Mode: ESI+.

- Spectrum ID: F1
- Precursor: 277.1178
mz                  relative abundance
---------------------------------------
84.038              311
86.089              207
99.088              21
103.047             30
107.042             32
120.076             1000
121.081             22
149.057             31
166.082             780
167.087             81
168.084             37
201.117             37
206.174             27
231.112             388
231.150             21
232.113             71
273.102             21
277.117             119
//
Neutral losses: CH2O2 to 231.112. Likely formula C14H16N2O4 ([M+H]+, ion C14H17N2O4+). Much of the strong signal is not assigned to this ion. Retention 2.4 min.

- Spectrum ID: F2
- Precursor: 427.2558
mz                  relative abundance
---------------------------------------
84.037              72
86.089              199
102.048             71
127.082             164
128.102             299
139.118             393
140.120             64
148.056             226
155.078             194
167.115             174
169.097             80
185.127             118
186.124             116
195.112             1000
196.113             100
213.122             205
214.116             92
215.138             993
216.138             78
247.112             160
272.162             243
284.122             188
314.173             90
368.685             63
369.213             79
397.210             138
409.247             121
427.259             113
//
Neutral losses: H2O to 409.247. Likely formula C20H34N4O6 ([M+H]+, ion C20H35N4O6+). Confidence 0.78. Retention 2.4 min.

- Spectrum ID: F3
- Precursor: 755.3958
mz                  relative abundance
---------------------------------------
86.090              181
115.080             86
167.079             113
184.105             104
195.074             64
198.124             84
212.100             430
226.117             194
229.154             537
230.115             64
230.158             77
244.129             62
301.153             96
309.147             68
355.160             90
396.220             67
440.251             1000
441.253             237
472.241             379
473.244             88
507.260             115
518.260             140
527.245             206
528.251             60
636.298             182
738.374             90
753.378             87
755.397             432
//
Likely formula C33H54N8O12 ([M+H]+, ion C33H55N8O12+). Confidence 0.78. Retention 2.5 min.

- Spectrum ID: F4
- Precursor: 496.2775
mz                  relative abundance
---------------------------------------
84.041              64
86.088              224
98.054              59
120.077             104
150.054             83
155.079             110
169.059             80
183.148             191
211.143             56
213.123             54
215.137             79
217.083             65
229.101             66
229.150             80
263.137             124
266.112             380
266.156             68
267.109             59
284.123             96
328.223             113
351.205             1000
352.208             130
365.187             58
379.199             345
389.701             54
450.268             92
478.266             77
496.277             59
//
Likely formula C23H37N5O7 ([M+H]+, ion C23H38N5O7+). Likely class: Polypeptides. This scan alone may not settle the call. Confidence 0.92. Retention 2.6 min.
Structure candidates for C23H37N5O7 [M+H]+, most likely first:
  13% CCC(C)C(NC(=O)C1CCCN1C(=O)CNC(=O)C1CCC(=O)N1)C(=O)NC(C(=O)O)C(C)C (in silico)
  3% CC(C)CC(NC(=O)C1CCCN1C(=O)CNC(=O)C1CCC(=O)N1)C(=O)NC(C(=O)O)C(C)C (in silico)
  84% something else

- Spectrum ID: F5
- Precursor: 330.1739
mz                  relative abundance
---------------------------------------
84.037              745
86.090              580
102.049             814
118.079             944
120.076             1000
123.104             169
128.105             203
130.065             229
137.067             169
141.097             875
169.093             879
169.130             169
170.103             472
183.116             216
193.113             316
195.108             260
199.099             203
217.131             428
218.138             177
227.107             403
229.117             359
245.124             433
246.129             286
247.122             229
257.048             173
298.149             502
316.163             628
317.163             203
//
Low-mass fragments fit 130.065 C9H8N+. Possible markers: 130.065 (indole methylene). Retention 2.6 min.

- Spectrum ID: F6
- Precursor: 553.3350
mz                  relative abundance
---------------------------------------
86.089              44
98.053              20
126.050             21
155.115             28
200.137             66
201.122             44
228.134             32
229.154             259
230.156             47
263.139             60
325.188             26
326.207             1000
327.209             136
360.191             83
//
[M+H]+ of C26H44N6O7; a weak lead is CCC(C)C(NC(=O)C(N)CC(N)=O)C(=O)N1CCCC1C(=O)N1CCCC1C(=O)NC(CC(C)C)C(=O)O or something close to it. Confidence 0.52. Retention 2.6 min.
Structure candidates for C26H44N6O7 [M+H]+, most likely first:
  36% CCC(C)C(NC(=O)C(N)CC(N)=O)C(=O)N1CCCC1C(=O)N1CCCC1C(=O)NC(CC(C)C)C(=O)O
  5% CCC(C)C(NC(=O)C1CCCN1C(=O)C1CCCN1C(=O)C(NC(=O)C(N)CC(N)=O)C(C)CC)C(=O)O (in silico)
  3% CC(C)CC(NC(=O)C1CCCN1C(=O)C1CCCN1C(=O)C(NC(=O)C(N)CCC(N)=O)C(C)C)C(=O)O (in silico)
  56% something else

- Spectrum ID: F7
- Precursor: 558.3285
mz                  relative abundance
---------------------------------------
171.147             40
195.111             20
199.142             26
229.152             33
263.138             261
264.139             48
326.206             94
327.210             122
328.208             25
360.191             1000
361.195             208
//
[M+H]+ of C29H43N5O6; probably CC(C)C(N)C(=O)NC(C(=O)N1CCCC1C(=O)N1CCCC1C(=O)NC(Cc1ccccc1)C(=O)O)C(C)C or a near isomer. Confidence 0.77. Retention 2.6 min.
Structure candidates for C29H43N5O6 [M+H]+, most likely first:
  77% CC(C)C(N)C(=O)NC(C(=O)N1CCCC1C(=O)N1CCCC1C(=O)NC(Cc1ccccc1)C(=O)O)C(C)C
  23% something else

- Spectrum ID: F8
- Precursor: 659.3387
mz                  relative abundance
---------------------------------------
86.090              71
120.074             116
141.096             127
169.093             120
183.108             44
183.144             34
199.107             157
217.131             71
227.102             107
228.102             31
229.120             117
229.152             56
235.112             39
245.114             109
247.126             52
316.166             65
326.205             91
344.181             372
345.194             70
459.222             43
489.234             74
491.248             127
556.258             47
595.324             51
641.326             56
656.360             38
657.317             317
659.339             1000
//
Neutral losses: H2O to 641.326, CH2O2 + H2O to 595.324. Likely formula C32H46N6O9 ([M+H]+, ion C32H47N6O9+). Confidence 0.82. Retention 2.6 min.
Structure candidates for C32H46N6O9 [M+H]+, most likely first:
  13% CC(N)C(=O)N1CCCC1C(=O)NC(Cc1ccccc1)C(=O)N1CCCC1C(=O)NC(CCC(=O)O)C(=O)NC(C(=O)O)C(C)C (in silico)
  87% something else

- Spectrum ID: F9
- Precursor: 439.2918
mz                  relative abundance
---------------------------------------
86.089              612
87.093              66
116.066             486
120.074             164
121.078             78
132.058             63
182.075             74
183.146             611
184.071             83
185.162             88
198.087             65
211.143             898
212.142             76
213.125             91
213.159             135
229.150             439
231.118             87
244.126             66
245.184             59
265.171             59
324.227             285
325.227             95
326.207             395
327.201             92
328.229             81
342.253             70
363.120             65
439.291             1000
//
The ion is C22H39N4O5+. This scan alone may not settle the call. Retention 2.6 min.

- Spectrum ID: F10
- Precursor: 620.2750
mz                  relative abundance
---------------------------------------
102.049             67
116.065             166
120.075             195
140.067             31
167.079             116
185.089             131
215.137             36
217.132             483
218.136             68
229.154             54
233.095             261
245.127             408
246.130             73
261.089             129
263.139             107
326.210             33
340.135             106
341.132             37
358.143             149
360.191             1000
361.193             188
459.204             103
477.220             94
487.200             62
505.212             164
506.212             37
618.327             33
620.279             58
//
Likely formula C29H41N5O8S ([M+H]+, ion C29H42N5O8S+). Likely class: Polypeptides. This scan alone may not settle the call. Confidence 0.93. Retention 2.6 min.
Structure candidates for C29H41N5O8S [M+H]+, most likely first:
  21% CSCCC(NC(=O)C(N)CCC(=O)O)C(=O)N1CCCC1C(=O)NC(Cc1ccccc1)C(=O)N1CCCC1C(=O)O (in silico)
  79% something else

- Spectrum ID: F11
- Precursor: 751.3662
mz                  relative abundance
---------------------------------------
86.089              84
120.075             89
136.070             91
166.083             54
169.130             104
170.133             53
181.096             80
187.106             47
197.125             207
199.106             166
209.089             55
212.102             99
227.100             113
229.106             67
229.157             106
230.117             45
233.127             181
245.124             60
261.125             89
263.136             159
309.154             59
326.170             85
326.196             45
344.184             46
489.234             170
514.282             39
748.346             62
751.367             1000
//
Tentative composition C38H51N6O10+. Confidence 0.58. Retention 2.6 min.
Structure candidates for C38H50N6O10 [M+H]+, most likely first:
  26% CC(C)C(NC(=O)C(N)Cc1ccc(O)cc1)C(=O)N1CCCC1C(=O)NC(CCC(=O)O)C(=O)N1CCCC1C(=O)NC(Cc1ccccc1)C(=O)O
  14% CC(C)C(NC(=O)C1CCCN1C(=O)C(N)Cc1ccc(O)cc1)C(=O)NC(CCC(=O)O)C(=O)N1CCCC1C(=O)NC(Cc1ccccc1)C(=O)O
  13% beta-Casomorphin (1-6), CC(C)C(NC(=O)C(Cc1ccccc1)NC(=O)C1CCCN1C(=O)C(N)Cc1ccc(O)cc1)C(=O)NC(CCC(=O)O)C(=O)N1CCCC1C(=O)O
  47% something else

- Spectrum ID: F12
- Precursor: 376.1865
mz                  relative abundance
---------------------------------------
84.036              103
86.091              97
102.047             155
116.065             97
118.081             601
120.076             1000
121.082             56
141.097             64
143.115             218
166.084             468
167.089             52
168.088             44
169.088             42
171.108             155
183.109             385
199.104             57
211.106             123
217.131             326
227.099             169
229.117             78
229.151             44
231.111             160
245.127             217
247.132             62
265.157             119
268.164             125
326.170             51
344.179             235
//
Tentative composition C19H26N3O5+. Confidence 0.62. Retention 2.6 min.

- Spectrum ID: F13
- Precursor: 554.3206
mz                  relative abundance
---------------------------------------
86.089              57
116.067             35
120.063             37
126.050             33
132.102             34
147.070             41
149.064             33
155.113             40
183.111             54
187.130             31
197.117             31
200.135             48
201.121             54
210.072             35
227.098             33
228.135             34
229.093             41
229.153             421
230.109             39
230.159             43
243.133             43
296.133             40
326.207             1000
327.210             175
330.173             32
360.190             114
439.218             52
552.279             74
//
Likely formula C26H43N5O8 ([M+H]+, ion C26H44N5O8+). Likely class: Polypeptides. Confidence 0.85. Retention 2.7 min.
Structure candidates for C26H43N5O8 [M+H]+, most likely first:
  8% CCC(C)C(NC(=O)C1CCCN1C(=O)C1CCCN1C(=O)C(NC(=O)C(N)CC(=O)O)C(C)CC)C(=O)O (in silico)
  3% CCC(C)C(NC(=O)C(N)CC(=O)O)C(=O)N1CCCC1C(=O)N1CCCC1C(=O)NC(CC(C)C)C(=O)O (in silico)
  89% something else

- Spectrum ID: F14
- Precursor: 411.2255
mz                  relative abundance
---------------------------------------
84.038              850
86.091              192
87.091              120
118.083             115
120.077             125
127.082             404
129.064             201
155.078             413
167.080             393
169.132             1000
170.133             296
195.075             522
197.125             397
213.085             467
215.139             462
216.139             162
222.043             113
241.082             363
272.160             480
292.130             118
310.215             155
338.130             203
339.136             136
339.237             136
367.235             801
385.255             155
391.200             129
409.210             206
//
Neutral losses: CO2 to 367.235. Low-mass fragments fit 87.091 C4H11N2+. Retention 2.7 min.

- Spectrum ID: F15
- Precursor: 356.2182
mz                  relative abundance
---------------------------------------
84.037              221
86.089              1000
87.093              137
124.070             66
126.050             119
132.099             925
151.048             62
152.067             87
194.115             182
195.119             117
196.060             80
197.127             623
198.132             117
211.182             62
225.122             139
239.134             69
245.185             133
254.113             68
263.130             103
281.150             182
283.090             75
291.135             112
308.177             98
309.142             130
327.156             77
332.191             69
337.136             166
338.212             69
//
Likely formula C17H29N3O5 ([M+H]+, ion C17H30N3O5+). Retention 2.7 min.

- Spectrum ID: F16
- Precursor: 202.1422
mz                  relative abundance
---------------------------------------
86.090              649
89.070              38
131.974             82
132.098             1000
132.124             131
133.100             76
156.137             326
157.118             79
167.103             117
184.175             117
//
Neutral losses: CH2O2 to 156.137. Tentative composition C10H20NO3+. This scan alone may not settle the call. Much of the strong signal is not assigned to this ion. Retention 2.8 min.

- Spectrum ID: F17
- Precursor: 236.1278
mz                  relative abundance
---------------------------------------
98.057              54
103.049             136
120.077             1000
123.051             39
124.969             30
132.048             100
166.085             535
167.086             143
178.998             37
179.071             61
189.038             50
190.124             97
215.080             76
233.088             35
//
Tentative composition C13H18NO3+. Likely class: Carboxylic acids and derivatives. This scan alone may not settle the call. Confidence 0.79. Retention 2.8 min.
Structure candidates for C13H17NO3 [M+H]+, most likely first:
  21% 2-(2-methylpropanoylamino)-3-phenylpropanoic acid, CC(C)C(=O)NC(Cc1ccccc1)C(=O)O
  12% Phe-C4:0, CCCC(=O)NC(Cc1ccccc1)C(=O)O
  67% something else

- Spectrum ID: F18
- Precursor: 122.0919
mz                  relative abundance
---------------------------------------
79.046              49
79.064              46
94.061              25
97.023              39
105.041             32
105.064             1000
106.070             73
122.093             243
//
Neutral losses: NH3 to 105.064. Tentative composition C3H12N3O2+. This scan alone may not settle the call. Confidence 0.62. Retention 2.9 min.

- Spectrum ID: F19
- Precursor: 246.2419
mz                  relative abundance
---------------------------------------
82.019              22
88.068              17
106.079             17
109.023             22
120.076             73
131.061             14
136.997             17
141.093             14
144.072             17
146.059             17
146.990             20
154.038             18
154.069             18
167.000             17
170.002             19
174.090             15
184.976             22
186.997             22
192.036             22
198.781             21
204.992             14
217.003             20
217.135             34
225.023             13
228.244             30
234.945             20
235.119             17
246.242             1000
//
Tentative composition C14H32NO2+. This scan alone may not settle the call. Retention 3.0 min.

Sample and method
Source given for the study: Homo sapiens
Acquired on: maXis
Sample: strain: Neisseria sp. F0314; method: C18 reverse phase, positive ESI, maXis Impact HD; setting: aerobic; material: culture supernatant; extract: SPE, 100% methanol elution; medium: tryptic soy broth
Data set: HMP cultures full set
